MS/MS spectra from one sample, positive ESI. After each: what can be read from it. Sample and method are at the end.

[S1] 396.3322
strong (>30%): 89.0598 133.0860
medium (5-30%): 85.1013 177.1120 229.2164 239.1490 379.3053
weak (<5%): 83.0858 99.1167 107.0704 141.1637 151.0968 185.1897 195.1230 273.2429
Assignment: Mass differences fit NH3 to 379.3053. Assigned ions: 133.0860 C6H13O3+, 89.0598 C4H9O2+. Tentatively 2-[2-[2-[2-(2-decoxyethoxy)ethoxy]ethoxy]ethoxy]ethanol, CCCCCCCCCCOCCOCCOCCOCCOCCO or a related isomer (C20H42O6, [M+NH4]+). Likely class: Organooxygen compounds. tR 10.4 min.
Chance of each structure for C20H42O6 [M+NH4]+: 2-[2-[2-[2-(2-decoxyethoxy)ethoxy]ethoxy]ethoxy]ethanol, CCCCCCCCCCOCCOCCOCCOCCOCCO, p=51%; CCCCC(C)CCCCOCCOCCOCCOCCOCCO, p=6%; CCCCCCC(C)CCOCCOCCOCCOCCOCCO, p=5%; CC(C)CCCCCCCOCCOCCOCCOCCOCCO, p=4%; CCCCCC(C)CCCOCCOCCOCCOCCOCCO, p=4%; other, p=30%

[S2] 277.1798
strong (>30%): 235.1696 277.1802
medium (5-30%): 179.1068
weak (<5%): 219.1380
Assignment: Mass differences fit C2H2O to 235.1696. Assigned ions: 235.1696 C15H23O2+, 179.1068 C11H15O2+. C17H25O3+; most likely C17H24O3 as [M+H]+. No structure assigned. tR 10.4 min.
Chance of each structure for C17H24O3 [M+H]+: (3,6-ditert-butyl-2-formylphenyl) acetate, CC(=O)Oc1c(C(C)(C)C)ccc(C(C)(C)C)c1C=O, p=9%; (2,6-ditert-butyl-4-formylphenyl) acetate, CC(=O)Oc1c(C(C)(C)C)cc(C=O)cc1C(C)(C)C, p=4%; CC(=O)OC=C1C=C(C(C)(C)C)C(=O)C(C(C)(C)C)=C1, p=3%; other, p=84%

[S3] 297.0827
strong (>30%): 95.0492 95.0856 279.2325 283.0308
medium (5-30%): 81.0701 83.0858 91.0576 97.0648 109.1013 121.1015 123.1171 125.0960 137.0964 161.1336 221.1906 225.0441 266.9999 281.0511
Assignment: Fragments with one fitting formula: 97.0648 C6H9O+, 95.0856 C7H11+, 95.0492 C6H7O+, 83.0858 C6H11+, 81.0701 C6H9+. No confident formula. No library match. tR 10.5 min.

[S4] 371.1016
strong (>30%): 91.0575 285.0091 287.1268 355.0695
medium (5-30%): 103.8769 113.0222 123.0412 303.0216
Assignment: Fragment formulas: 355.0695 C14H15F3N2NaO2S+, 113.0222 C3H7F2S+, 91.0575 C4H11S+. Ion formula probably C15H19F3N2NaO2S+. tR 10.5 min.

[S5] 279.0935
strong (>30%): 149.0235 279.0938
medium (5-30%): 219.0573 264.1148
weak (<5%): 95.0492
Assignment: The ion is C18H16OP+. Some main peaks are unassigned, so the spectrum may be mixed. tR 10.7 min.

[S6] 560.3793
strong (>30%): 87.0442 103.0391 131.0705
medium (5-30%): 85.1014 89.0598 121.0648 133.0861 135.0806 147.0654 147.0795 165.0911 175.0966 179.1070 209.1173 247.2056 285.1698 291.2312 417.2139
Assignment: Tentatively CCCCCCCCCc1ccc(OCCOCCOCCOCCOCCOCCOCC(=O)O)cc1 or a related isomer (C29H50O9, [M+NH4]+). tR 10.7 min.
Chance of each structure for C29H50O9 [M+NH4]+: CCCCCCCCCc1ccc(OCCOCCOCCOCCOCCOCCOCC(=O)O)cc1, p=36%; CCC(C)CCC(CC)c1ccc(OCCOCCOCCOCCOCCOCCOCC(=O)O)cc1, p=8%; other, p=56%

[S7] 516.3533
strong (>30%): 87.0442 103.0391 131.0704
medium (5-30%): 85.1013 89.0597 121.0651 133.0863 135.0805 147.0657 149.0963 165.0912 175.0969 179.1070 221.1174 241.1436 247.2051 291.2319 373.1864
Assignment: Peaks explained: 131.0704 C6H11O3+, 103.0391 C4H7O3+, 87.0442 C4H7O2+. Tentatively CCCCCCCCCc1ccc(OCCOCCOCCOCCOCCOCC(=O)O)cc1 or a related isomer (C27H46O8, [M+NH4]+). tR 10.7 min.
Chance of each structure for C27H46O8 [M+NH4]+: CCCCCCCCCc1ccc(OCCOCCOCCOCCOCCOCC(=O)O)cc1, p=42%; CCC(C)CCC(CC)c1ccc(OCCOCCOCCOCCOCCOCC(=O)O)cc1, p=8%; other, p=50%

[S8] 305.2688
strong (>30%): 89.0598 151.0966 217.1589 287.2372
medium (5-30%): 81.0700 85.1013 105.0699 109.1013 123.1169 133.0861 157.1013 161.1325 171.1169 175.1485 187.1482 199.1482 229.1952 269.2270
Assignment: Fragment formulas: 151.0966 C6H15O4+, 109.1013 C8H13+, 85.1013 C6H13+. Tentatively 2-[2-(2-undecoxyethoxy)ethoxy]ethanol, CCCCCCCCCCCOCCOCCOCCO or a related isomer (C17H36O4, [M+H]+). Likely class: Organooxygen compounds. tR 10.7 min.
Chance of each structure for C17H36O4 [M+H]+: 2-[2-(2-undecoxyethoxy)ethoxy]ethanol, CCCCCCCCCCCOCCOCCOCCO, p=57%; 2-[2-[2-(8-methyldecoxy)ethoxy]ethoxy]ethanol, CCC(C)CCCCCCCOCCOCCOCCO, p=4%; other, p=39%

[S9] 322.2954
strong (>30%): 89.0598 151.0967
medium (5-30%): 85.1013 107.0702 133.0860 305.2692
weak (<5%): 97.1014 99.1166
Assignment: Mass differences fit NH3 to 305.2692. Tentatively 2-[2-(2-undecoxyethoxy)ethoxy]ethanol, CCCCCCCCCCCOCCOCCOCCO or a related isomer (C17H36O4, [M+NH4]+). Likely class: Organooxygen compounds. tR 10.7 min.
Chance of each structure for C17H36O4 [M+NH4]+: 2-[2-(2-undecoxyethoxy)ethoxy]ethanol, CCCCCCCCCCCOCCOCCOCCO, p=69%; 2-[2-[2-(9-methyldecoxy)ethoxy]ethoxy]ethanol, CC(C)CCCCCCCCOCCOCCOCCO, p=7%; other, p=24%

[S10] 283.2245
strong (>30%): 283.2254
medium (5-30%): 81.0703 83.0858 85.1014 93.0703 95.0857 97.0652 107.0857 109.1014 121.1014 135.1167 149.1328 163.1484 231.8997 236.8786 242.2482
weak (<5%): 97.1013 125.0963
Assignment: Peaks explained: 121.1014 C9H13+, 109.1014 C8H13+, 95.0857 C7H11+. Ion formula probably C17H31O3+. tR 10.7 min.

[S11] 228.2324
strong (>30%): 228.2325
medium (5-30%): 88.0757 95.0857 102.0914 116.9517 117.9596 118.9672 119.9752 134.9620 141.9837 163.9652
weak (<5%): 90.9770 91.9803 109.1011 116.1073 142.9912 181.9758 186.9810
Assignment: Fragments: 102.0914 C5H12NO+, 95.0857 C7H11+, 88.0757 C4H10NO+. The ion is C14H30NO+. tR 10.7 min.

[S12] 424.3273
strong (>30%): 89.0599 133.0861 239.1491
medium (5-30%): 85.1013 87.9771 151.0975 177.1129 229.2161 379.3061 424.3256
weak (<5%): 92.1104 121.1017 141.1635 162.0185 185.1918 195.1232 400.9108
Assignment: Mass differences fit CH3NO to 379.3061. Assigned ions: 133.0861 C6H13O3+, 89.0599 C4H9O2+. Ion formula probably C21H46NO7+. tR 10.8 min.
Chance of each structure for C21H42O7 [M+NH4]+: CCCCCCCCCCOCCOCCOCCOCCOCCOC=O (in silico), p=13%; other, p=87%

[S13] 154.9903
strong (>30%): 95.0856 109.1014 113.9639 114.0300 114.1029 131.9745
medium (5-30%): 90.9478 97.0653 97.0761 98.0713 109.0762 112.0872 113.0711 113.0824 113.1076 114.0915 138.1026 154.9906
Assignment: No confident formula. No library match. tR 10.8 min.

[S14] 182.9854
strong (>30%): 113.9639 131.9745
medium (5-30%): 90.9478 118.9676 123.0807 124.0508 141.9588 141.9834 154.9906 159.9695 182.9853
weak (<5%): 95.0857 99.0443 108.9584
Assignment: Reads as inorganic or metal-containing ion. A better scan would help confirm this. tR 10.8 min.

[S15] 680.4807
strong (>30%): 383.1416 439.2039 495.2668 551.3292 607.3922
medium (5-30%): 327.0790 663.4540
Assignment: Mass differences fit NH3 to 663.4540. Main product ions: 551.3292 C34H48O4P+, 495.2668 C30H40O4P+, 439.2039 C26H32O4P+. Likely Tris(2,4-di-tert-butylphenyl)phosphate, CC(C)(C)c1ccc(OP(=O)(Oc2ccc(C(C)(C)C)cc2C(C)(C)C)Oc2ccc(C(C)(C)C)cc2C(C)(C)C)c(C(C)(C)C)c1 (C42H63O4P, [M+NH4]+). Likely class: Organic phosphoric acids and derivatives. tR 10.8 min.
Chance of each structure for C42H63O4P [M+NH4]+: Tris(2,4-di-tert-butylphenyl)phosphate, CC(C)(C)c1ccc(OP(=O)(Oc2ccc(C(C)(C)C)cc2C(C)(C)C)Oc2ccc(C(C)(C)C)cc2C(C)(C)C)c(C(C)(C)C)c1, p=84%; other, p=16%

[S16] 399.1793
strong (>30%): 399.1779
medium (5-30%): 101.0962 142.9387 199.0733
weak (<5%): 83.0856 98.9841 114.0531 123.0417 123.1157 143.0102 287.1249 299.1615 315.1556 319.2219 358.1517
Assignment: Mass differences fit SO3 to 319.2219. Fragments with one fitting formula: 101.0962 C6H13O+, 83.0856 C6H11+. No confident formula. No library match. tR 10.8 min.

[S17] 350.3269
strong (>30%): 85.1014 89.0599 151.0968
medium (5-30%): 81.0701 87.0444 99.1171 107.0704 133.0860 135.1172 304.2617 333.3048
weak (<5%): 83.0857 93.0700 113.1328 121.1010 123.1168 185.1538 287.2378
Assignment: Main product ions: 151.0968 C6H15O4+, 135.1172 C10H15+, 107.0704 C4H11O3+, 99.1171 C7H15+, 87.0444 C4H7O2+, 85.1014 C6H13+. Tentatively 2-[2-(2-tridecoxyethoxy)ethoxy]ethanol, CCCCCCCCCCCCCOCCOCCOCCO or a related isomer (C19H40O4, [M+NH4]+). Likely class: Organooxygen compounds. tR 10.9 min.
Chance of each structure for C19H40O4 [M+NH4]+: 2-[2-(2-tridecoxyethoxy)ethoxy]ethanol, CCCCCCCCCCCCCOCCOCCOCCO, p=56%; other, p=44%

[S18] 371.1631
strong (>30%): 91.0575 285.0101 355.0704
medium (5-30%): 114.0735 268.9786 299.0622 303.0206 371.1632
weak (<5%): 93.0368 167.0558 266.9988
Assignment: Reads as siloxane background ion. tR 10.9 min.

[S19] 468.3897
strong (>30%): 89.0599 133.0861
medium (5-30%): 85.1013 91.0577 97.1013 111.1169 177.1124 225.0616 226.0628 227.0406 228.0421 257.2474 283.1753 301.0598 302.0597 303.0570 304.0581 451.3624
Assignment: Mass differences fit NH3 to 451.3624. Assigned ions: 451.3624 C24H51O7+, 283.1753 C12H27O7+, 85.1013 C6H13+. Tentatively Hexaethylene glycol monododecyl ether, CCCCCCCCCCCCOCCOCCOCCOCCOCCOCCO or a related isomer (C24H50O7, [M+NH4]+). Likely class: Organooxygen compounds. tR 10.9 min.
Chance of each structure for C24H50O7 [M+NH4]+: Hexaethylene glycol monododecyl ether, CCCCCCCCCCCCOCCOCCOCCOCCOCCOCCO, p=45%; other, p=55%

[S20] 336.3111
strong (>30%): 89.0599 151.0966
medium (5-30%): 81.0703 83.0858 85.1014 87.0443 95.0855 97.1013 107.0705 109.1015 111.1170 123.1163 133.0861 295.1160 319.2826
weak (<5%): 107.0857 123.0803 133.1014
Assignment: Fragments: 151.0966 C6H15O4+, 85.1014 C6H13+, 81.0703 C6H9+. Tentatively Triethylene Glycol Monododecyl Ether, CCCCCCCCCCCCOCCOCCOCCO or a related isomer (C18H38O4, [M+NH4]+). Likely class: Organooxygen compounds. tR 11.0 min.
Chance of each structure for C18H38O4 [M+NH4]+: Triethylene Glycol Monododecyl Ether, CCCCCCCCCCCCOCCOCCOCCO, p=69%; 2-[2-[2-(10-methylundecoxy)ethoxy]ethoxy]ethanol, CC(C)CCCCCCCCCOCCOCCOCCO, p=6%; 2-[2-[2-(3-methylundecoxy)ethoxy]ethoxy]ethanol, CCCCCCCCC(C)CCOCCOCCOCCO, p=5%; 2-[2-[2-(9-methylundecoxy)ethoxy]ethoxy]ethanol, CCC(C)CCCCCCCCOCCOCCOCCO, p=4%; 2-[2-[2-(5-methylundecoxy)ethoxy]ethoxy]ethanol, CCCCCCC(C)CCCCOCCOCCOCCO, p=3%; other, p=13%

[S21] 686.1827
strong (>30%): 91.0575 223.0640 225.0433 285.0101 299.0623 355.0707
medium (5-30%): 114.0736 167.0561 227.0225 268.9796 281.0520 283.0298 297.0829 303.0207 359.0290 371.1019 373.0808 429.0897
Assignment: Reads as siloxane background ion. tR 11.0 min.

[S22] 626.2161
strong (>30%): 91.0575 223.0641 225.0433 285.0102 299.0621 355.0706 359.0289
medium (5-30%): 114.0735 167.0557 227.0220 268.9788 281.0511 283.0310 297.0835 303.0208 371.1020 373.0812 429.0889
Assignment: Reads as siloxane background ion. tR 11.1 min.

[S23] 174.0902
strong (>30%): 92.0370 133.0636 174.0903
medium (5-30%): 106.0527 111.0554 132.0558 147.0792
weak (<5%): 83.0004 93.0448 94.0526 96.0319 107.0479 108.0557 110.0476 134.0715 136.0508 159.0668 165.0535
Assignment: Mass differences fit HCN to 147.0792. Fragments with one fitting formula: 134.0715 C7H8N3+, 132.0558 C7H6N3+. No confident formula. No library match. tR 11.1 min.

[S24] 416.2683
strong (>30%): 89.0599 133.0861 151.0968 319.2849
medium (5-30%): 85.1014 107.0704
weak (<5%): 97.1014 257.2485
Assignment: Assigned ions: 319.2849 C18H39O4+, 151.0968 C6H15O4+, 133.0861 C6H13O3+, 107.0704 C4H11O3+, 89.0599 C4H9O2+, 85.1014 C6H13+. Likely 2-[2-(2-dodecoxyethoxy)ethoxy]ethyl hydrogen sulfate, CCCCCCCCCCCCOCCOCCOCCOS(=O)(=O)O or a close isomer (C18H38O7S, [M+NH4]+). Likely class: Organic sulfuric acids and derivatives. tR 11.2 min.
Chance of each structure for C18H38O7S [M+NH4]+: 2-[2-(2-dodecoxyethoxy)ethoxy]ethyl hydrogen sulfate, CCCCCCCCCCCCOCCOCCOCCOS(=O)(=O)O, p=70%; other, p=30%

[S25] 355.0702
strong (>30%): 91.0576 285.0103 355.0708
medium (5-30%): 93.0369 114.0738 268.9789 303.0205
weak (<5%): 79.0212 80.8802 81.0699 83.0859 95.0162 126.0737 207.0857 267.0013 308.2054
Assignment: Reads as siloxane background ion. tR 11.2 min.

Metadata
Source given for the study: environmental samples
Acquired on: Q Exactive
Study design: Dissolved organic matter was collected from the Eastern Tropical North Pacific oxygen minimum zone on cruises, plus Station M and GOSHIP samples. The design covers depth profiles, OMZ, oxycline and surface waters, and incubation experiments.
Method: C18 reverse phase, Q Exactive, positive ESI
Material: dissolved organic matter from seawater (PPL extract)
Extract: solid phase extraction (PPL), methanol
Title: Lab ETNP 2017 and 2018
